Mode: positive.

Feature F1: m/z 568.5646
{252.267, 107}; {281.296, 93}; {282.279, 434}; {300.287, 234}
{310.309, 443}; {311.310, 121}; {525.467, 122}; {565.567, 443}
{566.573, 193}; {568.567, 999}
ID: Best ion formula, uncertain: C36H74NO3+. Observed at 13.5 min.

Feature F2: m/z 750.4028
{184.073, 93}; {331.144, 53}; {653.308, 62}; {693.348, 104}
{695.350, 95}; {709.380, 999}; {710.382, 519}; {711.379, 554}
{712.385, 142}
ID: Formula candidates: C39H60NO13+ (85% of fragment height). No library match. Observed at 13.9 min.

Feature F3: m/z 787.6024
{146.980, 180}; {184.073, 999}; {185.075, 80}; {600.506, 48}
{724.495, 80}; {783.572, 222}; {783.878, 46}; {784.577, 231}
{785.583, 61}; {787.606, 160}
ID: Ion formula C44H85NO8P+; adduct and structure open. Class: Glycerophospholipids. The selected precursor is its M+1 isotope peak. Confidence 0.94. Observed at 13.2 min.

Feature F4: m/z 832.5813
{86.093, 95}; {146.982, 127} C2H5NaO4P+; {184.071, 281}; {489.243, 67}
{649.518, 297}; {650.516, 66}; {773.508, 271} C43H75NaO8P+ loss of C3H9N; {774.502, 92} C42H74NNaO8P+ loss of C4H10
{783.545, 74}; {832.581, 999} precursor
ID: Best ion formula, uncertain: C46H84NNaO8P+. Confidence 0.75. Observed at 13.7 min.

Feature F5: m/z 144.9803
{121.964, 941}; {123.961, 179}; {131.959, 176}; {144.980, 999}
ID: Reads as inorganic or metal-containing ion. Confidence 0.80. Observed at 13.0 min.

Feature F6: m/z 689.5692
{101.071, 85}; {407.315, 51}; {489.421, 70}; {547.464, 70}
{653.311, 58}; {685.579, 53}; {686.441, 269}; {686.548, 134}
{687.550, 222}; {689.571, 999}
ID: Best ion formula, uncertain: C43H77O6+. Observed at 13.1 min.

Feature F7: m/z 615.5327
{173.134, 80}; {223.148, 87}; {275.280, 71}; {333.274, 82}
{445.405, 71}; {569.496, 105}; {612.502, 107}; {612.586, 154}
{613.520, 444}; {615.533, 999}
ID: Best ion formula, uncertain: C40H71O4+. A better scan would help confirm this. Observed at 14.0 min.

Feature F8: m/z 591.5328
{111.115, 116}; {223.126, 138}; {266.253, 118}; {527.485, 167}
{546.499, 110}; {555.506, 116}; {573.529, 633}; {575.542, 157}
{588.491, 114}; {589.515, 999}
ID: Best ion formula, uncertain: C38H71O4+. Observed at 13.3 min.

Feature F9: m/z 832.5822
{146.980, 352}; {184.072, 999} C10H11NNaO+; {185.076, 59}; {613.423, 55}
{649.521, 311}; {650.519, 90}; {651.525, 88}; {773.512, 181} C43H75NaO8P+ loss of C3H9N
{774.503, 146} C42H74NNaO8P+ loss of C4H10; {832.585, 859} precursor
ID: Best ion formula, uncertain: C46H84NNaO8P+. Class: Glycerophospholipids. Confidence 0.61. Observed at 13.3 min.

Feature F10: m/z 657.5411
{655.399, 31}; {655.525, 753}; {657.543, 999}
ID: Best ion formula, uncertain: C40H74NaO5+. A better scan would help confirm this. Observed at 13.1 min.

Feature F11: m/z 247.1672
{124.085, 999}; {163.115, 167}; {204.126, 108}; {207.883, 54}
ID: Best ion formula, uncertain: C12H19N6+. A better scan would help confirm this. Some main peaks are unassigned, so the spectrum may be mixed. Observed at 13.1 min.

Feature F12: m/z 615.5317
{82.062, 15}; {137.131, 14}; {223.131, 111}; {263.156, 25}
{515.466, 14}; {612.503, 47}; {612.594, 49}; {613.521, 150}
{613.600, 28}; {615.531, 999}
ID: Best ion formula, uncertain: C40H71O4+. A better scan would help confirm this. Observed at 13.4 min.

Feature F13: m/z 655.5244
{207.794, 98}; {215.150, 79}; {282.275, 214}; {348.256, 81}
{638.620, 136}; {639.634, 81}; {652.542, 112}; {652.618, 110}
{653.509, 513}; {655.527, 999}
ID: Reads as inorganic or metal-containing ion. A better scan would help confirm this. Confidence 0.78. Observed at 13.9 min.

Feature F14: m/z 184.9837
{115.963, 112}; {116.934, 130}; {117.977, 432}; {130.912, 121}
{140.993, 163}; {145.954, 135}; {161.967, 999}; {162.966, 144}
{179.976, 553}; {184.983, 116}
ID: Reads as inorganic or metal-containing ion. A better scan would help confirm this. Confidence 0.68. Observed at 13.6 min.

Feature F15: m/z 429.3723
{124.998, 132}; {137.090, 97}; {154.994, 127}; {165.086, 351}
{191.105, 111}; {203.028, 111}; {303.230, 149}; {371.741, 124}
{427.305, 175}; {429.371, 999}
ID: Best ion formula, uncertain: C29H49O2+. Observed at 13.0 min.

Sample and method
Species: Mus musculus
Mass spectrometer: maXis
Preparation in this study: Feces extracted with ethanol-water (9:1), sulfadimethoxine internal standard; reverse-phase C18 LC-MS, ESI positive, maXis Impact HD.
Treatment: high-fat diet
Method: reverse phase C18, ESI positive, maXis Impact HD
Time: 11 months
Health: NASH, HCC, no IgA
Extract: ethanol-water (9:1)
Strain: C57Bl/6
Genotype: Iga knockout
Antibiotics: none
Material: feces
Title: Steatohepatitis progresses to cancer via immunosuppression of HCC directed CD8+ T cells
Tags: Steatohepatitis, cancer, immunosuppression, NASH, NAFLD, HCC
